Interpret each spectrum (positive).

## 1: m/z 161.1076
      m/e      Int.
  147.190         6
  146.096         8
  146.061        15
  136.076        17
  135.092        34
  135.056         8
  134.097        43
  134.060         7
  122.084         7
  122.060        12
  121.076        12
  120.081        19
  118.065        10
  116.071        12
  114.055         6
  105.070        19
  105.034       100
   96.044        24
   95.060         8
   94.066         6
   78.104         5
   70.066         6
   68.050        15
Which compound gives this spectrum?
Ion formula probably C10H13N2+. Much of the strong signal is not assigned to this ion. RT 120 s.

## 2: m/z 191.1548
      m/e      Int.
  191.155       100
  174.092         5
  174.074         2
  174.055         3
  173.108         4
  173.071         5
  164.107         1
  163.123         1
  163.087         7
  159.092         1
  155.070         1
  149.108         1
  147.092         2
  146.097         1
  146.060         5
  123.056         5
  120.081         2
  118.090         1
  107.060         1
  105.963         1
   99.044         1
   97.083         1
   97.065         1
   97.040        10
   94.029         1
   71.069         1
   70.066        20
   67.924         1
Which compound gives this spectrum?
Ion formula probably C12H19N2+. A better scan would help confirm this. RT 120 s.

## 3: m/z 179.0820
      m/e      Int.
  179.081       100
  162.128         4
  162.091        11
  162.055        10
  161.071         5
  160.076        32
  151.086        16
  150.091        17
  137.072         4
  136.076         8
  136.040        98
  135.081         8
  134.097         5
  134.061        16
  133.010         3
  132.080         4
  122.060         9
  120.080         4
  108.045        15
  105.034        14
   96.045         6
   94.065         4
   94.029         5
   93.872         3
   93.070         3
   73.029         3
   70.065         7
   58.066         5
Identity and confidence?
Ion formula probably C9H11N2O2+. Confidence 0.72. RT 121 s.
Assigned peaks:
- m/z 179.081 C9H11N2O2+ (precursor)
- m/z 162.055 C9H8NO2+ (NH3 lost)
- m/z 161.071 C9H9N2O+ (H2O lost)
- m/z 151.086 C8H11N2O+ (CO lost)
- m/z 136.076 C8H10NO+ (HNCO lost)
- m/z 136.040 C7H6NO2+ (C2H5N lost)
- m/z 134.061 C8H8NO+ (CH3NO lost)
- m/z 122.060 C7H8NO+ (C2H3NO lost)
- m/z 120.080 C8H10N+ (CHNO2 lost)
- m/z 108.045 C6H6NO+ (C3H5NO lost)
- m/z 105.034 C7H5O+ (C2H6N2O lost)
- m/z 96.045 C5H6NO+ (C4H5NO lost)
- m/z 94.029 C5H4NO+ (C4H7NO lost)
- m/z 70.065 C4H8N+ (C5H3NO2 lost)
- m/z 58.066 C3H8N+ (C6H3NO2 lost)

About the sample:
Sample origin: Homo sapiens
Mass spectrometer: Q Exactive
Preparation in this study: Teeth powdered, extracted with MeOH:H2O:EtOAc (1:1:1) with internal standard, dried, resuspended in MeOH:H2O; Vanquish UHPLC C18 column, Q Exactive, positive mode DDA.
Treatment: hydrogen peroxide bleaching
Method: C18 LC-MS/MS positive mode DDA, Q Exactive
Material: tooth crown (enamel and dentin)
Dataset: phase 3 300 human teeth samples
